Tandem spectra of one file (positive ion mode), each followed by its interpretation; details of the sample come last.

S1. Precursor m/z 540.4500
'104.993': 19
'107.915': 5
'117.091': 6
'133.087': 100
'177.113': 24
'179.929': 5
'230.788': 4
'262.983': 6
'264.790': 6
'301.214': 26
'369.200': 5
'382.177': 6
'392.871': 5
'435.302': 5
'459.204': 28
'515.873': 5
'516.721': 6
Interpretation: C28H62NO8+; most likely C28H58O8 as [M+NH4]+. No structure assigned. This scan alone may not settle the call. It comes off at 9.0 min.
Ranked candidates for C28H58O8 [M+NH4]+: CCCCCCCCCCCCCCOCCOCCOCCOCCOCCOCCOCCO (25%) | something else (75%)
Peaks: 117.091 C6H13O2+

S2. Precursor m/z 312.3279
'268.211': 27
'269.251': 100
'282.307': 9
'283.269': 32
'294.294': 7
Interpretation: Ion formula probably C20H42NO+. This ion alone may not settle the call. Some main peaks are unassigned, so the spectrum may be mixed. It comes off at 8.7 min.

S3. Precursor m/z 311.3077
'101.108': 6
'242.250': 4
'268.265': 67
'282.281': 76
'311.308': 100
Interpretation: C19H39N2O+; most likely C19H38N2O as [M+H]+. No structure assigned. It comes off at 8.8 min.
Peaks: 311.308 precursor | 282.281 C18H36NO+ loss of CH3N | 268.265 C17H34NO+ loss of C2H5N | 242.250 C15H32NO+ loss of C4H7N | 101.108 C5H13N2+

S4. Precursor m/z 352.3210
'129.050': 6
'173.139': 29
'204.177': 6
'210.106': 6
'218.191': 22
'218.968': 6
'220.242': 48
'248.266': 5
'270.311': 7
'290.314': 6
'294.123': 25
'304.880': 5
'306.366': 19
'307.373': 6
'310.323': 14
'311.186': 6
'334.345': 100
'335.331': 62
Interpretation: Ion formula C20H43NNaO2+; adduct and structure open. This ion alone may not settle the call. Some main peaks are unassigned, so the spectrum may be mixed. It comes off at 9.0 min.

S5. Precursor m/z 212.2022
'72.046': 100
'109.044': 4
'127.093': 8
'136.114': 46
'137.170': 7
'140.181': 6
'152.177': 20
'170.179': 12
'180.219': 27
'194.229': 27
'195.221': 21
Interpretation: Ion formula C13H26NO+; adduct and structure open. This scan alone may not settle the call. Some main peaks are unassigned, so the spectrum may be mixed. It comes off at 8.7 min.

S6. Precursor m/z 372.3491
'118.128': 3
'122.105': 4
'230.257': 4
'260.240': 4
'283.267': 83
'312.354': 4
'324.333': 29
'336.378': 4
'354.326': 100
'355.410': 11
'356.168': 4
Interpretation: Ion formula probably C22H46NO3+. Some main peaks are unassigned, so the spectrum may be mixed. It comes off at 9.0 min.

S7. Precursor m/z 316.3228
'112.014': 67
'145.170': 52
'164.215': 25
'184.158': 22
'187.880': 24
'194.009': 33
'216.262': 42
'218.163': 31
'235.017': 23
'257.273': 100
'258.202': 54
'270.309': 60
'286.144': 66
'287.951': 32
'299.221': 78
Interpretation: Ion formula C19H42NO2+; adduct and structure open. Some main peaks are unassigned, so the spectrum may be mixed. It comes off at 8.9 min.

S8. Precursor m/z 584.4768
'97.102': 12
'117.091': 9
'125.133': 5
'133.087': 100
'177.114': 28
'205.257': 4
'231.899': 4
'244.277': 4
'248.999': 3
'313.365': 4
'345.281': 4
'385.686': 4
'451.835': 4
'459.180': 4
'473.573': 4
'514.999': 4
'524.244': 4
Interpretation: [M+NH4]+ of C30H62O9; a weak lead is CCCCCCCCCCCCCCOCCOCCOCCOCCOCCOCCOCCOCCO or something close to it. Class: Organooxygen compounds. It comes off at 8.8 min.
Ranked candidates for C30H62O9 [M+NH4]+: CCCCCCCCCCCCCCOCCOCCOCCOCCOCCOCCOCCOCCO (66%) | CCCCCCCCOCCOCCOCCOCCOCCOCCOCCOCCOCCCCCC (5%) | CCCCCCCOCCOCCOCCOCCOCCOCCOCCOCCOCCCCCCC (5%) | something else (24%)
Peaks: 177.114 C8H17O4+ | 133.087 C6H13O3+ | 125.133 C9H17+ | 117.091 C6H13O2+ | 97.102 C7H13+

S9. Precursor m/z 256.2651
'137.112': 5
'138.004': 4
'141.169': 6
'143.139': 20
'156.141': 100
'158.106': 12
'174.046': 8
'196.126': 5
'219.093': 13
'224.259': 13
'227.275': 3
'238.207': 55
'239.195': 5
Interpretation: Ion formula probably C16H34NO+. This scan alone may not settle the call. Some main peaks are unassigned, so the spectrum may be mixed. It comes off at 9.1 min.

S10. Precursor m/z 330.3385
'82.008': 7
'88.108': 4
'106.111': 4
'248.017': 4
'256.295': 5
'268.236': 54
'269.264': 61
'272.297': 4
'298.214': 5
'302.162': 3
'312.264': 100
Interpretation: Ion formula probably C20H44NO2+. Some main peaks are unassigned, so the spectrum may be mixed. It comes off at 9.0 min.

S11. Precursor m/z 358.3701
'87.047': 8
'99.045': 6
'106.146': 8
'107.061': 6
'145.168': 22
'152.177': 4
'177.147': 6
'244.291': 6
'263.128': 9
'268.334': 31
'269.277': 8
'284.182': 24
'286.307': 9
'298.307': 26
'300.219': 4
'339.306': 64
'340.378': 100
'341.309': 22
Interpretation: Ion formula probably C22H48NO2+. It comes off at 9.0 min.

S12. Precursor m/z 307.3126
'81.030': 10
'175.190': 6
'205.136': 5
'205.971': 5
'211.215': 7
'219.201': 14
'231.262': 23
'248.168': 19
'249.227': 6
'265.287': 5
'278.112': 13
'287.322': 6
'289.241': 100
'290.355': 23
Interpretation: Ion formula probably C20H39N2+. This scan alone may not settle the call. Some main peaks are unassigned, so the spectrum may be mixed. It comes off at 8.9 min.

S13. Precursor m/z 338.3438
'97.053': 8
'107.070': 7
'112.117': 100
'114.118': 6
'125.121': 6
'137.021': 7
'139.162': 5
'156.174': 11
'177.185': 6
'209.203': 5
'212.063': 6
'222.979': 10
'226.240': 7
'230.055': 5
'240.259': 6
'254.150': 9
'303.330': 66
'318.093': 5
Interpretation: Ion formula probably C22H44NO+. This scan alone may not settle the call. Some main peaks are unassigned, so the spectrum may be mixed. It comes off at 9.1 min.

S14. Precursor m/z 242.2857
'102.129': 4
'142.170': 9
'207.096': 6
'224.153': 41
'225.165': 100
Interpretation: Ion formula C16H36N+; adduct and structure open. Some main peaks are unassigned, so the spectrum may be mixed. It comes off at 9.0 min.

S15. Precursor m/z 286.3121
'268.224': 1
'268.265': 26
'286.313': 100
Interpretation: Ion formula probably C18H40NO+. It comes off at 9.0 min.

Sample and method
Organism or sample type: Homo sapiens
Mass spectrometer: LTQ Orbitrap Velos
Preparation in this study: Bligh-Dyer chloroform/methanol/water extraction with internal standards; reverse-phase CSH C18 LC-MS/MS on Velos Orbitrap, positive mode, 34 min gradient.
Run details: material: cells; strain: HEK293T; treatment: empty vector control (PLVX); time: 48 h
Study: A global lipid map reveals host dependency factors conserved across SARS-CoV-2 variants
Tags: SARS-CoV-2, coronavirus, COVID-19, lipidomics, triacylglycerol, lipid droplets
